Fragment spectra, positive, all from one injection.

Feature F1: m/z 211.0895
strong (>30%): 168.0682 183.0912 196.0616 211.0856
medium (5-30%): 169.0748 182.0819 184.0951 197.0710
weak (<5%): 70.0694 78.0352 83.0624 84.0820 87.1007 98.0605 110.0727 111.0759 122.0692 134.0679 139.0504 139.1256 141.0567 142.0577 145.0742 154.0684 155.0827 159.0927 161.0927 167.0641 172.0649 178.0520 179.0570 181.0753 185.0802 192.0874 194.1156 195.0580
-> Likely Pyocyanin, C[n+]1c2ccccc2nc2c([O-])cccc21 (C13H10N2O, [M+H]+). Eluted at 1.8 min.
Annotated peaks: 169.0748 C11H9N2+ (C2H2O lost) | 181.0753 C12H9N2+ (CH2O lost) | 183.0912 C12H11N2+ (CO lost) | 197.0710 C12H9N2O+ (CH2 lost) | 211.0856 C13H11N2O+ (precursor)
Chance of each structure for C13H10N2O [M+H]+: Pyocyanin, C[n+]1c2ccccc2nc2c([O-])cccc21 (88%) | not listed (12%)

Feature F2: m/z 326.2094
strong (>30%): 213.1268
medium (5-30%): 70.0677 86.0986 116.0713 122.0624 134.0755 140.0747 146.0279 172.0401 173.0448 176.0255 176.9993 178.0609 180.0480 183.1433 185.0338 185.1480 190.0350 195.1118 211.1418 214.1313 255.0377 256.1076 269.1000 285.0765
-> Ion formula probably C16H28N3O4+. Eluted at 1.7 min.
Annotated peaks: 116.0713 C5H10NO2+ | 172.0401 C10H6NO2+ | 178.0609 C8H8N3O2+ | 195.1118 C10H15N2O2+ | 211.1418 C11H19N2O2+ | 213.1268 C15H17O+
Chance of each structure for C16H27N3O4 [M+H]+: Ile-Pro-Pro, CCC(C)C(N)C(=O)N1CCCC1C(=O)N1CCCC1C(=O)O (39%) | Leu-Pro-Pro, CC(C)CC(N)C(=O)N1CCCC1C(=O)N1CCCC1C(=O)O (12%) | not listed (49%)

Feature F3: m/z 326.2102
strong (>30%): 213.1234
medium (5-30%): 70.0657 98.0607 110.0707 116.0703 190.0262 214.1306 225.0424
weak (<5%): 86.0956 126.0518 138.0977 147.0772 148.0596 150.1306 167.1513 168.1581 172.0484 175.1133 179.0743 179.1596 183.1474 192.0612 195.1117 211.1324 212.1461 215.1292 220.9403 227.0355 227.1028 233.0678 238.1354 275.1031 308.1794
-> [M+H]+ of C16H27N3O4; a weak lead is Ile-Pro-Pro, CCC(C)C(N)C(=O)N1CCCC1C(=O)N1CCCC1C(=O)O or something close to it. This scan alone may not settle the call. Eluted at 1.8 min.
Annotated peaks: 70.0657 C4H8N+ | 86.0956 C5H12N+ | 98.0607 C5H8NO+ | 110.0707 C5H8N3+ | 116.0703 C5H10NO2+ | 183.1474 C10H19N2O+ | 211.1324 C12H19O3+ | 213.1234 C10H17N2O3+ | 227.1028 C10H15N2O4+ (C6H13N lost)
Chance of each structure for C16H27N3O4 [M+H]+: Ile-Pro-Pro, CCC(C)C(N)C(=O)N1CCCC1C(=O)N1CCCC1C(=O)O (31%) | Leu-Pro-Pro, CC(C)CC(N)C(=O)N1CCCC1C(=O)N1CCCC1C(=O)O (27%) | not listed (42%)

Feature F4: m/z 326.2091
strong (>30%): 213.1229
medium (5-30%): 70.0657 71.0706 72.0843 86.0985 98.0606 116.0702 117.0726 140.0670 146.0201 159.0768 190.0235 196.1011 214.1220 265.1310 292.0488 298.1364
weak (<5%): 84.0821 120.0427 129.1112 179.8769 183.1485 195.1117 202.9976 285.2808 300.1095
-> [M+H]+ of C16H27N3O4; a weak lead is Ile-Pro-Pro, CCC(C)C(N)C(=O)N1CCCC1C(=O)N1CCCC1C(=O)O or something close to it. Eluted at 1.7 min.
Annotated peaks: 70.0657 C4H8N+ | 84.0821 C5H10N+ | 98.0606 C5H8NO+ | 116.0702 C5H10NO2+ | 120.0427 C7H6NO+ | 146.0201 C3H4N3O4+ | 159.0768 C6H11N2O3+ | 183.1485 C10H19N2O+ | 195.1117 C10H15N2O2+ | 213.1229 C10H17N2O3+ | 214.1220 C14H16NO+
Chance of each structure for C16H27N3O4 [M+H]+: Ile-Pro-Pro, CCC(C)C(N)C(=O)N1CCCC1C(=O)N1CCCC1C(=O)O (34%) | Leu-Pro-Pro, CC(C)CC(N)C(=O)N1CCCC1C(=O)N1CCCC1C(=O)O (30%) | not listed (36%)

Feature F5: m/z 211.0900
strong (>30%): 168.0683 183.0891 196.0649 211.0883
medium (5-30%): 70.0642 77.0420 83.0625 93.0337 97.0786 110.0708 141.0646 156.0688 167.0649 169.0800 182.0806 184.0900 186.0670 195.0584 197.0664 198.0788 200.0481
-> Likely Pyocyanin, C[n+]1c2ccccc2nc2c([O-])cccc21 (C13H10N2O, [M+H]+). Eluted at 1.7 min.
Annotated peaks: 93.0337 C6H5O+ | 211.0883 C13H11N2O+ (precursor)
Chance of each structure for C13H10N2O [M+H]+: Pyocyanin, C[n+]1c2ccccc2nc2c([O-])cccc21 (86%) | not listed (14%)

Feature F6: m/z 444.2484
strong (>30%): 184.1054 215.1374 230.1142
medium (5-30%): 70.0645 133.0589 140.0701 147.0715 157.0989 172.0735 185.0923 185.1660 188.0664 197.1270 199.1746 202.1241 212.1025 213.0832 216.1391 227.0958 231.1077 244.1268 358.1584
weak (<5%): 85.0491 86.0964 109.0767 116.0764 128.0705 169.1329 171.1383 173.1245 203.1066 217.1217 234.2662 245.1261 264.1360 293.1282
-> Likely formula C19H33N5O7 ([M+H]+, ion C19H34N5O7+). Eluted at 1.8 min.
Annotated peaks: 70.0645 C4H8N+ | 86.0964 C5H12N+ | 109.0767 C6H9N2+ | 128.0705 C6H10NO2+ | 140.0701 C7H10NO2+ | 157.0989 C7H13N2O2+ | 169.1329 C9H17N2O+ | 171.1383 C10H19O2+ | 185.0923 C8H13N2O3+ | 185.1660 C10H21N2O+ | 188.0664 C6H10N3O4+ | 202.1241 C13H16NO+ | 203.1066 C13H15O2+ | 212.1025 C9H14N3O3+ | 213.0832 C4H13N4O6+ | 217.1217 C14H17O2+ | 230.1142 C9H16N3O4+ | 231.1077 C8H15N4O4+ | 245.1261 C9H17N4O4+ | 358.1584 C15H24N3O7+ (C4H10N2 lost)
Chance of each structure for C19H33N5O7 [M+H]+: CC(C)C(NC(=O)C1CCCN1C(=O)C(NC(=O)C(N)CCC(N)=O)C(C)O)C(=O)O (in silico) (14%) | CC(C)C(NC(=O)C1CCCN1C(=O)C(CCC(N)=O)NC(=O)C(N)C(C)O)C(=O)O (in silico) (3%) | not listed (83%)

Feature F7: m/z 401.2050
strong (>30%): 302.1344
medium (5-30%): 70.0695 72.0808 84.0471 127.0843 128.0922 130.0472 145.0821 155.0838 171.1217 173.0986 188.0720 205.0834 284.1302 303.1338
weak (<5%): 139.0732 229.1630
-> Likely formula C17H28N4O7 ([M+H]+, ion C17H29N4O7+). Class: Polypeptides. This scan alone may not settle the call. Eluted at 1.7 min.
Annotated peaks: 72.0808 C4H10N+ | 155.0838 C12H11+ | 188.0720 C11H10NO2+ | 205.0834 C7H13N2O5+ | 302.1344 C12H20N3O6+ (C5H9NO lost) | 303.1338 C16H19N2O4+ (CH10N2O3 lost)
Chance of each structure for C17H28N4O7 [M+H]+: CC(C)C(N)C(=O)N1CCCC1C(=O)NCC(=O)NC(CCC(=O)O)C(=O)O (in silico) (18%) | not listed (82%)

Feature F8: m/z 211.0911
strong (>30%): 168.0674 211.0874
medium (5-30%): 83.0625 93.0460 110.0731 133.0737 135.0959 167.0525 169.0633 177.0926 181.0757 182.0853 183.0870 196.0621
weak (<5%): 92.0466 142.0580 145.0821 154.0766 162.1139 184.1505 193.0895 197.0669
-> Ion formula probably C10H15N2OS+. This ion alone may not settle the call. Much of the strong signal is not assigned to this ion. Eluted at 1.7 min.

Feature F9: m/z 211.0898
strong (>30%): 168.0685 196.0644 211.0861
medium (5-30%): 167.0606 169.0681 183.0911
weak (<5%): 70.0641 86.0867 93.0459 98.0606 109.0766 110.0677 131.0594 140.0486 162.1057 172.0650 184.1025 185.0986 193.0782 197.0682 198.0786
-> Likely Pyocyanin, C[n+]1c2ccccc2nc2c([O-])cccc21 (C13H10N2O, [M+H]+). Eluted at 1.7 min.
Annotated peaks: 131.0594 C8H7N2+ (C5H4O lost) | 140.0486 C10H6N+ (C3H5NO lost) | 167.0606 C11H7N2+ (C2H4O lost) | 183.0911 C12H11N2+ (CO lost) | 193.0782 C13H9N2+ (H2O lost) | 211.0861 C13H11N2O+ (precursor)
Chance of each structure for C13H10N2O [M+H]+: Pyocyanin, C[n+]1c2ccccc2nc2c([O-])cccc21 (87%) | not listed (13%)

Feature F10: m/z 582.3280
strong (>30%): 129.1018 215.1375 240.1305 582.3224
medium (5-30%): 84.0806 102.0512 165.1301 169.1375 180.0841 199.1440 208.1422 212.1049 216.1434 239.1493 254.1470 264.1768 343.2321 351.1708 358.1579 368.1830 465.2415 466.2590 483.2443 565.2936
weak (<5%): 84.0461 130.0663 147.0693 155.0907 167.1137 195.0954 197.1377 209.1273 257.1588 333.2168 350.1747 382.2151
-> Likely formula C26H43N7O8 ([M+H]+, ion C26H44N7O8+). This scan alone may not settle the call. Eluted at 1.9 min.
Annotated peaks: 84.0461 C4H6NO+ | 84.0806 C5H10N+ | 129.1018 C6H13N2O+ | 130.0663 C9H8N+ | 167.1137 C4H15N4O3+ | 199.1440 C10H19N2O2+ | 209.1273 C11H17N2O2+ | 240.1305 C6H18N5O5+ | 358.1579 C15H24N3O7+ | 368.1830 C17H26N3O6+ | 465.2415 C21H33N6O6+ | 483.2443 C22H35N4O8+ (C4H9N3 lost) | 565.2936 C26H41N6O8+ (NH3 lost) | 582.3224 C26H44N7O8+ (precursor)

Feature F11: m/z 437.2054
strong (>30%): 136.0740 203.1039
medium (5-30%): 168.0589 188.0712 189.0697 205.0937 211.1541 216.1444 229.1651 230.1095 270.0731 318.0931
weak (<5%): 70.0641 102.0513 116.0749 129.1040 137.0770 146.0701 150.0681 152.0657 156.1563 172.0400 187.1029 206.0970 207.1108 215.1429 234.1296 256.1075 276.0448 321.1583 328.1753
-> Likely formula C20H28N4O7 ([M+H]+, ion C20H29N4O7+). This scan alone may not settle the call. Eluted at 1.8 min.
Annotated peaks: 129.1040 C6H13N2O+ | 152.0657 C3H10N3O4+ | 188.0712 C11H10NO2+ | 189.0697 C15H9+ | 203.1039 C8H15N2O4+ | 205.0937 C6H13N4O4+ | 211.1541 C10H19N4O+ | 229.1651 C10H21N4O2+ | 270.0731 C10H12N3O6+ | 321.1583 C15H21N4O4+
Chance of each structure for C20H28N4O7 [M+H]+: CC(NC(=O)C(N)Cc1ccc(O)cc1)C(=O)N1CCCC1C(=O)NC(CO)C(=O)O (in silico) (9%) | CC(N)C(=O)NC(Cc1ccc(O)cc1)C(=O)N1CCCC1C(=O)NC(CO)C(=O)O (in silico) (6%) | not listed (85%)

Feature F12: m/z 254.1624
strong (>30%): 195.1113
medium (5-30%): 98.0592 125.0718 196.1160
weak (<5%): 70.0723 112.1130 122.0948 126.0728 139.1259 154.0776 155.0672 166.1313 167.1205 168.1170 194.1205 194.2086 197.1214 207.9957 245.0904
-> [M+H]+ of C11H19N5O2; a weak lead is Verpacamide A, NC(N)=NCCCC1NC(=O)C2CCCN2C1=O or something close to it. Eluted at 0.8 min.
Annotated peaks: 98.0592 C5H8NO+ | 125.0718 C6H9N2O+
Chance of each structure for C11H19N5O2 [M+H]+: Verpacamide A, NC(N)=NCCCC1NC(=O)C2CCCN2C1=O (57%) | not listed (43%)

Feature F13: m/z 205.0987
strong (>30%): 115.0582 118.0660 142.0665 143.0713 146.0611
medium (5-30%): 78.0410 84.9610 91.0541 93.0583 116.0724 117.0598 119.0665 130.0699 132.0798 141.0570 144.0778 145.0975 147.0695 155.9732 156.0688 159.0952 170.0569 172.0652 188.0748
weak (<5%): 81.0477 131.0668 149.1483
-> Likely formula C11H12N2O2 ([M+H]+, ion C11H13N2O2+). Eluted at 1.7 min.
Annotated peaks: 91.0541 C7H7+ | 116.0724 C5H10NO2+ (C6H3N lost) | 118.0660 C8H8N+ (C3H5NO2 lost) | 132.0798 C9H10N+ (C2H3NO2 lost) | 142.0665 C10H8N+ (CH5NO2 lost) | 146.0611 C9H8NO+ (C2H5NO lost)
Chance of each structure for C11H12N2O2 [M+H]+: Tryptophan, NC(Cc1c[nH]c2ccccc12)C(=O)O (20%) | not listed (80%)

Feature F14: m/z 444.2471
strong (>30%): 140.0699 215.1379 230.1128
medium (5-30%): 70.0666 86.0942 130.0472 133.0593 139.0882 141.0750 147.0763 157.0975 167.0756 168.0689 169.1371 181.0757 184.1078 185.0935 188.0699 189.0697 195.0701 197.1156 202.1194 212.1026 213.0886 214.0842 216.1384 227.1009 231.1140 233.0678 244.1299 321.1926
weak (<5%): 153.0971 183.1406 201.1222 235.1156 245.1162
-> Likely formula C19H33N5O7 ([M+H]+, ion C19H34N5O7+). Eluted at 1.8 min.
Annotated peaks: 70.0666 C4H8N+ | 139.0882 C7H11N2O+ | 140.0699 C7H10NO2+ | 147.0763 C5H11N2O3+ | 157.0975 C7H13N2O2+ | 181.0757 C12H9N2+ | 184.1078 C8H14N3O2+ | 185.0935 C8H13N2O3+ | 188.0699 C11H10NO2+ | 189.0697 C15H9+ | 195.0701 C4H11N4O5+ | 201.1222 C9H17N2O3+ | 202.1194 C8H16N3O3+ | 212.1026 C9H14N3O3+ | 215.1379 C10H19N2O3+ | 230.1128 C9H16N3O4+ | 235.1156 C10H19O6+ | 244.1299 C10H18N3O4+
Chance of each structure for C19H33N5O7 [M+H]+: CC(C)C(NC(=O)C1CCCN1C(=O)C(NC(=O)C(N)CCC(N)=O)C(C)O)C(=O)O (in silico) (14%) | CC(C)C(NC(=O)C1CCCN1C(=O)C(CCC(N)=O)NC(=O)C(N)C(C)O)C(=O)O (in silico) (3%) | not listed (83%)

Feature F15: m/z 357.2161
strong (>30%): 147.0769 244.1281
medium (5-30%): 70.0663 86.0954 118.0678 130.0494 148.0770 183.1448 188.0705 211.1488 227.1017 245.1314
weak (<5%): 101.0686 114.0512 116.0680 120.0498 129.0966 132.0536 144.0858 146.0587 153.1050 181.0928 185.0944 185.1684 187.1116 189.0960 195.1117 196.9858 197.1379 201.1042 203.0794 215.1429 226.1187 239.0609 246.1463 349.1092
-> [M+H]+ of C16H28N4O5; a weak lead is Ile-Pro-Gln, CCC(C)C(N)C(=O)N1CCCC1C(=O)NC(CCC(N)=O)C(=O)O or something close to it. Eluted at 1.8 min.
Annotated peaks: 70.0663 C4H8N+ | 86.0954 C5H12N+ | 130.0494 C5H8NO3+ | 147.0769 C5H11N2O3+ | 148.0770 C9H10NO+ | 181.0928 C4H13N4O4+ | 187.1116 C13H15O+ | 188.0705 C11H10NO2+ | 195.1117 C10H15N2O2+ | 227.1017 C10H15N2O4+ | 244.1281 C10H18N3O4+
Chance of each structure for C16H28N4O5 [M+H]+: Ile-Pro-Gln, CCC(C)C(N)C(=O)N1CCCC1C(=O)NC(CCC(N)=O)C(=O)O (38%) | Leu-Pro-Gln, CC(C)CC(N)C(=O)N1CCCC1C(=O)NC(CCC(N)=O)C(=O)O (20%) | not listed (42%)

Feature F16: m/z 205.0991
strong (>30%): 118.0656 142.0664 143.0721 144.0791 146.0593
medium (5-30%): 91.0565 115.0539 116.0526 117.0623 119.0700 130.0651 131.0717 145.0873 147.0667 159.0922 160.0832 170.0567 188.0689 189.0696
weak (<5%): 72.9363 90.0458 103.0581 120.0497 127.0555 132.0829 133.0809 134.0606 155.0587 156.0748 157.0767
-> Likely Tryptophan, NC(Cc1c[nH]c2ccccc12)C(=O)O (C11H12N2O2, [M+H]+). Class: Indoles and derivatives. Eluted at 1.7 min.
Annotated peaks: 115.0539 C9H7+ (C2H6N2O2 lost) | 118.0656 C8H8N+ from *c1c[nH]c2ccccc12 | 130.0651 C9H8N+ indolylmethyl (quinolinium) | 142.0664 C10H8N+ (CH5NO2 lost) | 144.0791 C10H10N+ (CH3NO2 lost) | 146.0593 C9H8NO+ (C2H5NO lost) | 159.0922 C10H11N2+ tryptophan immonium | 188.0689 C11H10NO2+ (NH3 lost)
Chance of each structure for C11H12N2O2 [M+H]+: Tryptophan, NC(Cc1c[nH]c2ccccc12)C(=O)O (71%) | not listed (29%)

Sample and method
Source: Pseudomonas aeruginosa
Instrument: microTOF LC
Study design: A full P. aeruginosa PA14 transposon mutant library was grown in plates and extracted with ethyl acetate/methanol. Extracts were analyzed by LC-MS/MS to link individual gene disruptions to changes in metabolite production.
Extract: ethyl acetate/methanol
Genotype: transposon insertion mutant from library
Strain: PA14
Dataset: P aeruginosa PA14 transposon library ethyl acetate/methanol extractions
